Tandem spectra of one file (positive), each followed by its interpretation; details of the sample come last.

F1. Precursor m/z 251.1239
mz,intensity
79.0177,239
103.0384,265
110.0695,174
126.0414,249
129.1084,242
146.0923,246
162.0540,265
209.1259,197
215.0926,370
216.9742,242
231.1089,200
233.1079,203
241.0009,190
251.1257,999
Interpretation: Best ion formula, uncertain: C12H20NaO4+. Another ion of the same compound would help confirm this. Much of the strong signal is not assigned to this ion. RT = 2.3 min

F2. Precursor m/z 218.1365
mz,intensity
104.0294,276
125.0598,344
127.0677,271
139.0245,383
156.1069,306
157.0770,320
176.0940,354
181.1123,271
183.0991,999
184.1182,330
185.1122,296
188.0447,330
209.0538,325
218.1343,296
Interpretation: Best ion formula, uncertain: C10H20NO4+. This scan alone may not settle the call. Much of the strong signal is not assigned to this ion. RT = 2.2 min

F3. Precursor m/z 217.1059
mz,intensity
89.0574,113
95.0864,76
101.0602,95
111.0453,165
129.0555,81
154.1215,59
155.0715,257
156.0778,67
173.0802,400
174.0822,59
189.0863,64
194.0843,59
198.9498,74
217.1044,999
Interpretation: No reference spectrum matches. No formula scored well. By mass alone: 101.0602 C5H9O2+, 95.0864 C7H11+. RT = 2.8 min

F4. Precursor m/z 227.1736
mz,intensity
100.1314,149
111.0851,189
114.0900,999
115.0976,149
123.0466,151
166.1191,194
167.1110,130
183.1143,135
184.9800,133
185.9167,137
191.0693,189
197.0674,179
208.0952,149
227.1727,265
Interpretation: Best ion formula, uncertain: C12H23N2O2+. This scan alone may not settle the call. Much of the strong signal is not assigned to this ion. RT = 1.8 min

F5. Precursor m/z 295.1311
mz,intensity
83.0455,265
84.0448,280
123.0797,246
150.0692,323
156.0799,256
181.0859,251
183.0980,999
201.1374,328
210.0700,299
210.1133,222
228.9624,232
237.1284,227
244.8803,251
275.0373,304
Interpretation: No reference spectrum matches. No formula scored well. By mass alone: 156.0799 C11H10N+, 84.0448 C4H6NO+. Commonly read as 84.0448 (glutamate or glutamine fragment), though other structures fit. RT = 1.6 min

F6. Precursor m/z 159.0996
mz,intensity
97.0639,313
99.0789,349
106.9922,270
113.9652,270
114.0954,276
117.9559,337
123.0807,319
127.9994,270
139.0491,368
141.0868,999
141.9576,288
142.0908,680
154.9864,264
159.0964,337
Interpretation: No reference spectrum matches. No formula scored well. Losses from the precursor: C2H4O2 to 99.0789. RT = 2.0 min

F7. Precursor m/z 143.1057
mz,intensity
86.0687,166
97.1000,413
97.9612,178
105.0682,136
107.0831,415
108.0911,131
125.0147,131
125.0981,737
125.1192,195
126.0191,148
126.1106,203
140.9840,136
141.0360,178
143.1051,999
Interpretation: Best ion formula, uncertain: C8H15O2+. RT = 1.8 min

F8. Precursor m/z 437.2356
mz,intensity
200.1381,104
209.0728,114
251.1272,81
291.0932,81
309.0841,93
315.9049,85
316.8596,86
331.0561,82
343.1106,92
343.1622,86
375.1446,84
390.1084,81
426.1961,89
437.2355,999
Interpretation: Best ion formula, uncertain: C18H38NaO10+. Another ion of the same compound would help confirm this. RT = 2.6 min

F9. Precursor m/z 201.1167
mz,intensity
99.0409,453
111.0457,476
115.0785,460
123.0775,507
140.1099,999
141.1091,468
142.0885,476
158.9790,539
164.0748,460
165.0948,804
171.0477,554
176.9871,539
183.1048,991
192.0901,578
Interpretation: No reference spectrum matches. No formula scored well. Losses from the precursor: 2 H2O to 165.0948. RT = 2.1 min

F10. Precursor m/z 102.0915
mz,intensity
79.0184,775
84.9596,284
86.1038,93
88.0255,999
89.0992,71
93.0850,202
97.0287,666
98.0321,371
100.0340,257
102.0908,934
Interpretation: Composition C5H12NO+; not identified further. Much of the strong signal is not assigned to this ion. RT = 1.5 min

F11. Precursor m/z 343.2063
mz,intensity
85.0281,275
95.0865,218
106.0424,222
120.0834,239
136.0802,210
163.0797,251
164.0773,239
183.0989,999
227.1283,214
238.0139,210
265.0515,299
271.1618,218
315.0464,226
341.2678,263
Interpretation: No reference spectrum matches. No formula scored well. By mass alone: 85.0281 C4H5O2+. RT = 1.9 min

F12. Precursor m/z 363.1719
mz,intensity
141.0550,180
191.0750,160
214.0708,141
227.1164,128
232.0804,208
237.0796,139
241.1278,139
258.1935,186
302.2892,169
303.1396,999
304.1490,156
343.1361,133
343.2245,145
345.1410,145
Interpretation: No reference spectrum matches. No formula scored well. By mass alone: 141.0550 C7H9O3+. RT = 2.1 min

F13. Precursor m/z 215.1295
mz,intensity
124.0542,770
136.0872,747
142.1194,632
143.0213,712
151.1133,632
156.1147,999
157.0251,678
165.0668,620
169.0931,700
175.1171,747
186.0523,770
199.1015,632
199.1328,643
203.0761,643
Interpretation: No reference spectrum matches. No formula scored well. Losses from the precursor: CH2O2 + H2O to 151.1133. RT = 2.5 min

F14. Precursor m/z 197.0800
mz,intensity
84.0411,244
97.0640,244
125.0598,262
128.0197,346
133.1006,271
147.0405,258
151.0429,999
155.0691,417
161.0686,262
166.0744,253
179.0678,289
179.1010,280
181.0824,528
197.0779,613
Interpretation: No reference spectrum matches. No formula scored well. Losses from the precursor: C2H2O to 155.0691. By mass alone: 125.0598 C7H9O2+. RT = 2.4 min

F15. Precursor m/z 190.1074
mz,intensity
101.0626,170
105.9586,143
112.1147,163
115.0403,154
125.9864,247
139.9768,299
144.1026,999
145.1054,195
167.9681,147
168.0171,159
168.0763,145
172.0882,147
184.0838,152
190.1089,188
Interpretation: Best ion formula, uncertain: C8H16NO4+. Much of the strong signal is not assigned to this ion. RT = 2.2 min

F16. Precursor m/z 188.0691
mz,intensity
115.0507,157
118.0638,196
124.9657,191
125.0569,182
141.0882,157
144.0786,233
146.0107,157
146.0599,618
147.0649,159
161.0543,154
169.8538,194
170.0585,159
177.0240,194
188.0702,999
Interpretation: Best ion formula, uncertain: C11H10NO2+. Much of the strong signal is not assigned to this ion. RT = 1.7 min

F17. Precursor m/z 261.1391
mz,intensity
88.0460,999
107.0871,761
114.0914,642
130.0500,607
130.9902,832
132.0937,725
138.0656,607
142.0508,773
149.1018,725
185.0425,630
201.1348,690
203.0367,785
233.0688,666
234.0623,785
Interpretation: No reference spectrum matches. No formula scored well. RT = 1.7 min

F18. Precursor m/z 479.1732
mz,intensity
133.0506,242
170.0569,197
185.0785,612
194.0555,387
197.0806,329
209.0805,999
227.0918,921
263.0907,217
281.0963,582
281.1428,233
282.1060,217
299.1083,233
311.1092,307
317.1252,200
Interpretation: [M+H]+ of C20H30O13; probably Kelampayoside A, COc1cc(OC2OC(COC3OCC(O)(CO)C3O)C(O)C(O)C2O)cc(OC)c1OC or a near isomer. RT = 2.4 min

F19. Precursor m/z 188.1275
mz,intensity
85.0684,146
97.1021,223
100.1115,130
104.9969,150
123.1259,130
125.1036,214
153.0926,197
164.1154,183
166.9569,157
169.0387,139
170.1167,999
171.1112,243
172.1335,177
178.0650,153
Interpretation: Ion C9H18NO3+, likely [M+H]+ of C9H17NO3; structure open. RT = 2.7 min

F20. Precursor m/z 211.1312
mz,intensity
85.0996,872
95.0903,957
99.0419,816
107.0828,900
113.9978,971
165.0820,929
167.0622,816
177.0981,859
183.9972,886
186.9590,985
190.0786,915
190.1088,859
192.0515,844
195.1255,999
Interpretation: Best ion formula, uncertain: C12H19O3+. This scan alone may not settle the call. Much of the strong signal is not assigned to this ion. RT = 2.5 min

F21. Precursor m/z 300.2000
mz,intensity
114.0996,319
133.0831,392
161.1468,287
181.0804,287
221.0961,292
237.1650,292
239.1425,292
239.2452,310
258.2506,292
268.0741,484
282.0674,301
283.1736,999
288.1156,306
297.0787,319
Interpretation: Best ion formula, uncertain: C12H30NO7+. This scan alone may not settle the call. Much of the strong signal is not assigned to this ion. RT = 2.2 min

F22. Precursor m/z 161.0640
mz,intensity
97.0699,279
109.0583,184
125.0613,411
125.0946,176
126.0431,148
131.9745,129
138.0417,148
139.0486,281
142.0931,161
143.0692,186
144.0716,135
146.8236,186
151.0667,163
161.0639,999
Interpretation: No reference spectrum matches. No formula scored well. RT = 2.3 min

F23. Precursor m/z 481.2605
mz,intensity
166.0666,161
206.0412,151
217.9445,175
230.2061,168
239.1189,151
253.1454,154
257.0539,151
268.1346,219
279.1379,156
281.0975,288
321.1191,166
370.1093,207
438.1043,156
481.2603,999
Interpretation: Composition C20H42NaO11+; not identified further. Another ion of the same compound would help confirm this. RT = 2.3 min

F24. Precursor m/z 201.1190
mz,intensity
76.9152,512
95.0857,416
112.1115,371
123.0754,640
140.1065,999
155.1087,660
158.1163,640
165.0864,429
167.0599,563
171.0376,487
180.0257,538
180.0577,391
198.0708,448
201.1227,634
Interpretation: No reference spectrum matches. No formula scored well. RT = 2.2 min

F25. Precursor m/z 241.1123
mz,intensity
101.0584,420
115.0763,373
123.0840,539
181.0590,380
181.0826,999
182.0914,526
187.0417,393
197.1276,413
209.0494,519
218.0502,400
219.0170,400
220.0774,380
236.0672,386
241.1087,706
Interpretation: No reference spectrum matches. No formula scored well. RT = 2.3 min

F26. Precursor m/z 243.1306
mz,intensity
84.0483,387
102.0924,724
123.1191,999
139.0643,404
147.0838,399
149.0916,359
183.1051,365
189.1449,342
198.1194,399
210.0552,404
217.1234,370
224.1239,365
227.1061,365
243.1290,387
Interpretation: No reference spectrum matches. No formula scored well. RT = 2.2 min

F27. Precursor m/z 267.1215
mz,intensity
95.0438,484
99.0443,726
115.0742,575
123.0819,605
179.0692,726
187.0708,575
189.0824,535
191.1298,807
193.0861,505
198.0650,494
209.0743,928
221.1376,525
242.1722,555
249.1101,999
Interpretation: Best ion formula, uncertain: C14H19O5+. Much of the strong signal is not assigned to this ion. RT = 2.5 min

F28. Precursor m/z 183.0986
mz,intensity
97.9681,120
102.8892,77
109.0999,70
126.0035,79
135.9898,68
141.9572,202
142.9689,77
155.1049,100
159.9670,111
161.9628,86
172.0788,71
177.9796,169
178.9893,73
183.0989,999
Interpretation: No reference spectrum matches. No formula scored well. Losses from the precursor: CO to 155.1049. RT = 1.8 min

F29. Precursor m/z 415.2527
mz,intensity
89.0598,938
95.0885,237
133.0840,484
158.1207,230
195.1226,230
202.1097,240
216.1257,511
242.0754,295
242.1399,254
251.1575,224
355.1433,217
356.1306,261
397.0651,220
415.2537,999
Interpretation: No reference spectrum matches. No formula scored well. By mass alone: 89.0598 C4H9O2+. Commonly read as 89.0598 (polyethylene glycol unit), though other structures fit. RT = 2.7 min

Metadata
Organism: Homo sapiens
MS platform: maXis
Study design: Forensic study of skin chemistry from swabs of volunteers' hands (fingers and palm) and of their personal objects such as phones, keys and wallets. Samples come from many healthy volunteers, analysed by LC-MS/MS.
Material: skin swab, thumb
Extract: ethanol-water (1:1)
Method: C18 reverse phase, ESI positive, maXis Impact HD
Clinical group: healthy
Title: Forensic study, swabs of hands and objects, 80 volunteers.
Keywords: Forensic, Objects, Human habitat, Hands, Skin, Swab
